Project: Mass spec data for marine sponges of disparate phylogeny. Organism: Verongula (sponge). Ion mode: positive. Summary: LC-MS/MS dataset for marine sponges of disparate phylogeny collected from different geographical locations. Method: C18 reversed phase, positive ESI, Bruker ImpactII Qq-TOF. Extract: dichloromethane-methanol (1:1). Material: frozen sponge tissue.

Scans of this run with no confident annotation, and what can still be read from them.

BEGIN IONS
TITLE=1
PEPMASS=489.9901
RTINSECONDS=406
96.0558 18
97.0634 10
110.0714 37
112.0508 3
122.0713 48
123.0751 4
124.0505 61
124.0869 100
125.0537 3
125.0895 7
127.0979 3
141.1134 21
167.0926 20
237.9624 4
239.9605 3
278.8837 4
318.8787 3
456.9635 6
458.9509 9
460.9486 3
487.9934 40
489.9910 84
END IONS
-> Low-mass fragments fit 141.1134 C6H13N4+, 124.0869 C6H10N3+, 124.0505 C5H6N3O+, 122.0713 C6H8N3+, 110.0714 C5H8N3+, 96.0558 C4H6N3+. Often a marker: 110.0714 (histidine immonium); isomers are possible.

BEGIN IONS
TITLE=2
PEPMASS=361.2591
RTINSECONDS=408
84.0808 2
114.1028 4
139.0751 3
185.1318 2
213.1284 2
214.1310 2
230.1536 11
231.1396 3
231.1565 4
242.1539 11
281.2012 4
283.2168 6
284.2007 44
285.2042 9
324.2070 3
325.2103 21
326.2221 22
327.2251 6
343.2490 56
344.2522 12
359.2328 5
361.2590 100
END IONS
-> C20H33N4O2+; most likely C20H32N4O2 as [M+H]+. No structure assigned.
Structure candidates for C20H32N4O2 [M+H]+, most likely first: C=C1CCCC2(C)CC3(O)C(=C(C)C(=O)N3CCCCNC(=N)N)CC12 (in silico): 7%; CC1=CC2CC3(O)C(=CC(=O)N3CCCCNC(=N)N)C(C)(C)C2CC1 (in silico): 3%; not listed: 90%
Peaks: 361.2590 C20H33N4O2+ (precursor); 343.2490 C20H31N4O+; 326.2221 C20H28N3O+; 284.2007 C19H26NO+; 283.2168 C19H27N2+; 281.2012 C19H25N2+; 242.1539 C16H20NO+; 231.1396 C15H19O2+; 230.1536 C15H20NO+; 213.1284 C15H17O+; 139.0751 C8H11O2+; 114.1028 C5H12N3+; 84.0808 C5H10N+

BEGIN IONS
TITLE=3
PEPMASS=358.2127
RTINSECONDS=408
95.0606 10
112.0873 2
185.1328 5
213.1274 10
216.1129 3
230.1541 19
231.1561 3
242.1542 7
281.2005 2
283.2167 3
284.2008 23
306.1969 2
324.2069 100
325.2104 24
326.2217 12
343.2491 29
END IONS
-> Low-mass fragments fit 95.0606 C5H7N2+. Formula candidates: C20H28N3O3+ (score 0.38, explains 75%).

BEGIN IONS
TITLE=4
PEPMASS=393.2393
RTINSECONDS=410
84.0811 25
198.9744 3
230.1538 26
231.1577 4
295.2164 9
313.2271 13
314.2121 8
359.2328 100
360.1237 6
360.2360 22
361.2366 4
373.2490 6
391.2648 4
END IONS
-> Formula candidates: C21H33N2O5+ (score 0.64, explains 62%). If C21H33N2O5+: main product ions: 314.2121 C20H28NO2+, 313.2271 C20H29N2O+, 295.2164 C20H27N2+, 230.1538 C15H20NO+, 84.0811 C5H10N+.

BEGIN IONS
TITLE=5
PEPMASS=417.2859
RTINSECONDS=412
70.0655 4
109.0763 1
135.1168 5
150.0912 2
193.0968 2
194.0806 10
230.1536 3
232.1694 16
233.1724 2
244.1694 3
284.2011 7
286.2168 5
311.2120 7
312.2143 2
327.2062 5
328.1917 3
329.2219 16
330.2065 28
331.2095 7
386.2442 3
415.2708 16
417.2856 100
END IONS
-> Ion formula probably C23H37N4O3+.
Peaks: 417.2856 C23H37N4O3+ (precursor); 386.2442 C22H32N3O3+; 330.2065 C20H28NO3+; 329.2219 C20H29N2O2+; 328.1917 C20H26NO3+; 327.2062 C20H27N2O2+; 311.2120 C20H27N2O+; 286.2168 C19H28NO+; 284.2011 C19H26NO+; 244.1694 C16H22NO+; 232.1694 C15H22NO+; 230.1536 C15H20NO+; 193.0968 C10H13N2O2+; 150.0912 C9H12NO+; 135.1168 C10H15+; 109.0763 C6H9N2+; 70.0655 C4H8N+

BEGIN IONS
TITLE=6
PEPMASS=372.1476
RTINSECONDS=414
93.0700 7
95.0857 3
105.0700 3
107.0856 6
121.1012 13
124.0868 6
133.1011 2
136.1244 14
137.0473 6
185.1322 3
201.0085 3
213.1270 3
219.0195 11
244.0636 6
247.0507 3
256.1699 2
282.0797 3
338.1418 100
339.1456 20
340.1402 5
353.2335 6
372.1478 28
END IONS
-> Low-mass fragments fit 124.0868 C6H10N3+, 121.1012 C9H13+, 107.0856 C8H11+, 93.0700 C7H9+. Formula candidates: C20H23ClN3O2+ (score 0.50, explains 84%).

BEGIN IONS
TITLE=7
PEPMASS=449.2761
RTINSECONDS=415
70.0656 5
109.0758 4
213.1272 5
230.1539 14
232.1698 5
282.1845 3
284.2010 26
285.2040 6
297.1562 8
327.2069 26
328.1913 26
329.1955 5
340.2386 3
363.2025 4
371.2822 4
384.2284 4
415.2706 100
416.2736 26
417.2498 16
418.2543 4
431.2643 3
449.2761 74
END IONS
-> Losses from the precursor: CH4O to 417.2498. Formula candidates: C23H37N4O5+ (score 0.37, explains 89%).

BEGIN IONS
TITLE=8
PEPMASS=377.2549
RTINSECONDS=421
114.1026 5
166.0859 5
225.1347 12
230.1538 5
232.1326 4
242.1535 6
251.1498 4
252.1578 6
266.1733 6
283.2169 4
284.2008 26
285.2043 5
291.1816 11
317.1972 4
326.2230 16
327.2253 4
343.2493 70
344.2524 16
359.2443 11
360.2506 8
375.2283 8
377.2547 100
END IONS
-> Ion formula probably C18H34N4NaO3+. Another ion of the same compound would help confirm this.

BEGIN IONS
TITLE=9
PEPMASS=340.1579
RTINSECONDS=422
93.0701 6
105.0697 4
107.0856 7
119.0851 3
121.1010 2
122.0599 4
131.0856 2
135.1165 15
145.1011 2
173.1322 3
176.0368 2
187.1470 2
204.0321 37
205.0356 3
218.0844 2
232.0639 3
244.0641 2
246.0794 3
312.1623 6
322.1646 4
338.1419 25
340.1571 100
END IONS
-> Ion formula probably C17H26NO4S+.
Peaks: 340.1571 C17H26NO4S+ (precursor); 312.1623 C16H26NO3S+; 246.0794 C10H16NO4S+; 244.0641 C10H14NO4S+; 232.0639 C9H14NO4S+; 218.0844 C9H16NO3S+; 204.0321 C7H10NO4S+; 173.1322 C13H17+; 145.1011 C11H13+; 135.1165 C10H15+; 131.0856 C10H11+; 122.0599 C7H8NO+; 121.1010 C9H13+; 119.0851 C9H11+; 107.0856 C8H11+; 105.0697 C8H9+; 93.0701 C7H9+

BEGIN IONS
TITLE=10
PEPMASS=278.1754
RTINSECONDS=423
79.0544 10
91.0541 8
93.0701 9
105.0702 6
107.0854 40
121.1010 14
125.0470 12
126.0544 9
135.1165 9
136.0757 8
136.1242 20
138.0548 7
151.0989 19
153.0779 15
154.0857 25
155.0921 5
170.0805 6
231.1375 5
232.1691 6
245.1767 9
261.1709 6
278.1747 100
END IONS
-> C16H24NO3+; most likely C16H23NO3 as [M+H]+. No structure assigned.
Peaks: 278.1747 C16H24NO3+ (precursor); 232.1691 C15H22NO+; 231.1375 C15H19O2+; 154.0857 C8H12NO2+; 153.0779 C8H11NO2+•; 151.0989 C9H13NO+•; 138.0548 C7H8NO2+; 136.0757 C8H10NO+; 135.1165 C10H15+; 126.0544 C6H8NO2+; 125.0470 C6H7NO2+•; 121.1010 C9H13+; 107.0854 C8H11+; 105.0702 C8H9+; 93.0701 C7H9+; 91.0541 C7H7+; 79.0544 C6H7+

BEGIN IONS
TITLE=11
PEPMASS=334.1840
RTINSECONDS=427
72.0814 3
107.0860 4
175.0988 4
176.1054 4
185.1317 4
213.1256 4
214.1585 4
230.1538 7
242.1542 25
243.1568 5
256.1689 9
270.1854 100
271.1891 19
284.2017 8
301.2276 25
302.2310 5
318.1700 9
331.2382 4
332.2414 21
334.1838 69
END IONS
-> Formula candidates: C19H28NO2S+ (score 0.23, explains 51%).

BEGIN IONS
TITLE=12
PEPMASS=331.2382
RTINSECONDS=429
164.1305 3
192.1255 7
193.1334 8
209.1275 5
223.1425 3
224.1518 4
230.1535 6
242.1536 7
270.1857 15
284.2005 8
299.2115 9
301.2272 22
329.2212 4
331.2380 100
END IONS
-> C20H31N2O2+; most likely C20H30N2O2 as [M+H]+. No structure assigned.
Peaks: 331.2380 C20H31N2O2+ (precursor); 301.2272 C19H29N2O+; 299.2115 C19H27N2O+; 284.2005 C19H26NO+; 270.1857 C18H24NO+; 242.1536 C16H20NO+; 230.1535 C15H20NO+; 224.1518 C12H20N2O2+•; 193.1334 C11H17N2O+; 192.1255 C11H16N2O+•; 164.1305 C10H16N2+•

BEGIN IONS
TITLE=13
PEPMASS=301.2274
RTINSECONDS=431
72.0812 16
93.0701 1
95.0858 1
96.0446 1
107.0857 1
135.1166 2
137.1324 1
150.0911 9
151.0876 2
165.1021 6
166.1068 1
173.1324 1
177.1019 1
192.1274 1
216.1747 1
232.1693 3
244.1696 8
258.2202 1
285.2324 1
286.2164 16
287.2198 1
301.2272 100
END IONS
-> Ion formula C19H29N2O+; adduct and structure open. A better scan would help confirm this.
Peaks: 301.2272 C19H29N2O+ (precursor); 244.1696 C16H22NO+; 232.1693 C15H22NO+; 216.1747 C15H22N+; 177.1019 C10H13N2O+; 173.1324 C13H17+; 165.1021 C9H13N2O+; 151.0876 C8H11N2O+; 150.0911 C9H12NO+; 137.1324 C10H17+; 135.1166 C10H15+; 107.0857 C8H11+; 96.0446 C5H6NO+; 95.0858 C7H11+; 93.0701 C7H9+; 72.0812 C4H10N+

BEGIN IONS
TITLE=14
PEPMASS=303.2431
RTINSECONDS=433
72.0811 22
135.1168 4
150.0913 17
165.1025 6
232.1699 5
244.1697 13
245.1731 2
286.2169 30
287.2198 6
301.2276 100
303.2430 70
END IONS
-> C19H31N2O+; most likely C19H30N2O as [M+H]+. No structure assigned.

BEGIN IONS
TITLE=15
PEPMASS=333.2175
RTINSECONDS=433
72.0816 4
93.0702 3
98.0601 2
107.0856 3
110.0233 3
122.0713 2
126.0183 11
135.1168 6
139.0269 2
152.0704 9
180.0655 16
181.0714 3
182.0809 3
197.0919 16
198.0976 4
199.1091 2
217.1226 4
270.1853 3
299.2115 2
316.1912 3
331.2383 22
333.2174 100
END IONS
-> Ion formula C19H29N2O3+; adduct and structure open. Another ion of the same compound would help confirm this.
Peaks: 333.2174 C19H29N2O3+ (precursor); 316.1912 C19H26NO3+; 270.1853 C18H24NO+; 217.1226 C14H17O2+; 199.1091 C9H15N2O3+; 197.0919 C9H13N2O3+; 182.0809 C9H12NO3+; 180.0655 C9H10NO3+; 152.0704 C8H10NO2+; 135.1168 C10H15+; 126.0183 C5H4NO3+; 110.0233 C5H4NO2+; 107.0856 C8H11+; 98.0601 C5H8NO+; 93.0702 C7H9+; 72.0816 C4H10N+

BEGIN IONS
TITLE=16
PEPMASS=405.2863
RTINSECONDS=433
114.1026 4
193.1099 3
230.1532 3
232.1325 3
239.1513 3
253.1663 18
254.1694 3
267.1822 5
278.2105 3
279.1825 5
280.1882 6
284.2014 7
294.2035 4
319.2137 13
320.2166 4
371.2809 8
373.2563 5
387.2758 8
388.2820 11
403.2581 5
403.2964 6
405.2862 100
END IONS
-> Ion formula probably C22H37N4O3+.
Peaks: 405.2862 C22H37N4O3+ (precursor); 387.2758 C22H35N4O2+; 319.2137 C17H27N4O2+; 284.2014 C19H26NO+; 279.1825 C14H23N4O2+; 278.2105 C15H26N4O+•; 267.1822 C13H23N4O2+; 253.1663 C12H21N4O2+; 239.1513 C11H19N4O2+; 232.1325 C12H16N4O+•; 230.1532 C13H18N4+•; 193.1099 C11H15NO2+•; 114.1026 C5H12N3+

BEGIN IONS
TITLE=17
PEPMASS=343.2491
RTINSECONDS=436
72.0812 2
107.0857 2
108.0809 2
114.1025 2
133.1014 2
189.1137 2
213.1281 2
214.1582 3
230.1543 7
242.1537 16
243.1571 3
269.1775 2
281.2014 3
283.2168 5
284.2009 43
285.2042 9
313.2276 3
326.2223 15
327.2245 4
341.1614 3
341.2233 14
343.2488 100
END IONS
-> C20H31N4O+; most likely C20H30N4O as [M+H]+. No structure assigned.
Peaks: 343.2488 C20H31N4O+ (precursor); 326.2223 C20H28N3O+; 284.2009 C19H26NO+; 283.2168 C19H27N2+; 281.2014 C19H25N2+; 242.1537 C16H20NO+; 230.1543 C15H20NO+; 189.1137 C10H13N4+; 114.1025 C5H12N3+; 108.0809 C7H10N+; 72.0812 C4H10N+

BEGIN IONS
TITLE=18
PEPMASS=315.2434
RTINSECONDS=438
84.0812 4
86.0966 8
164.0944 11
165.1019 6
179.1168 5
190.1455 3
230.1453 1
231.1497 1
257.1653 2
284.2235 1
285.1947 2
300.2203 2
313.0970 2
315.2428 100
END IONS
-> Ion formula probably C20H31N2O+.
Peaks: 315.2428 C20H31N2O+ (precursor); 300.2203 C19H28N2O+•; 257.1653 C16H21N2O+; 231.1497 C14H19N2O+; 165.1019 C9H13N2O+; 164.0944 C9H12N2O+•; 86.0966 C5H12N+; 84.0812 C5H10N+

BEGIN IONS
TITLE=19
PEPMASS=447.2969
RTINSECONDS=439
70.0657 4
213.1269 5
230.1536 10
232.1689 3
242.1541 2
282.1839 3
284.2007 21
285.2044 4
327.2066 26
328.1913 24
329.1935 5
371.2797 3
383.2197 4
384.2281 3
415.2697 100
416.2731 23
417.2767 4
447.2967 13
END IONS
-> C24H39N4O4+; most likely C24H38N4O4 as [M+H]+. No structure assigned. Likely class: Prenol lipids.
Peaks: 447.2967 C24H39N4O4+ (precursor); 415.2697 C23H35N4O3+; 328.1913 C20H26NO3+; 327.2066 C20H27N2O2+; 284.2007 C19H26NO+; 230.1536 C15H20NO+

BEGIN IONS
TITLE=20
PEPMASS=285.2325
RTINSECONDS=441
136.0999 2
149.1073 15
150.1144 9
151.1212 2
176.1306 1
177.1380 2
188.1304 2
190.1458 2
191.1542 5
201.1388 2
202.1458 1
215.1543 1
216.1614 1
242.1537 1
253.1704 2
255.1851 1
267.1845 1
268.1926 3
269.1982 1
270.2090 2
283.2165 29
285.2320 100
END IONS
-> C19H29N2+; most likely C19H28N2 as [M+H]+. No structure assigned.

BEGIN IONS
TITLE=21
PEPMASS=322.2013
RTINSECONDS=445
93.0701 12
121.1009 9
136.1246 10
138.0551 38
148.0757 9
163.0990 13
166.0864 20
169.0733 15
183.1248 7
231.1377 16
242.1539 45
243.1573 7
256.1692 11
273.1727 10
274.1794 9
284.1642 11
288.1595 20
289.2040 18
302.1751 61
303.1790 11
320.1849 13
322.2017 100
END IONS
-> Ion formula probably C18H28NO4+.
Peaks: 322.2017 C18H28NO4+ (precursor); 288.1595 C17H22NO3+; 274.1794 C17H24NO2+; 273.1727 C17H23NO2+•; 256.1692 C17H22NO+; 242.1539 C16H20NO+; 231.1377 C15H19O2+; 169.0733 C8H11NO3+•; 166.0864 C9H12NO2+; 163.0990 C10H13NO+•; 148.0757 C9H10NO+; 138.0551 C7H8NO2+; 121.1009 C9H13+; 93.0701 C7H9+

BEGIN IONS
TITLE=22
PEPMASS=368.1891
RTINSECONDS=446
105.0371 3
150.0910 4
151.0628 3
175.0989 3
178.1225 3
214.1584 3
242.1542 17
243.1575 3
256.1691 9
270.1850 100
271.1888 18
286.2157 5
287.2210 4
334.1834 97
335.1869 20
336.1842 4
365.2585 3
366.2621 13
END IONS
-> Formula candidates: C19H30NO4S+ (score 0.34, explains 67%).
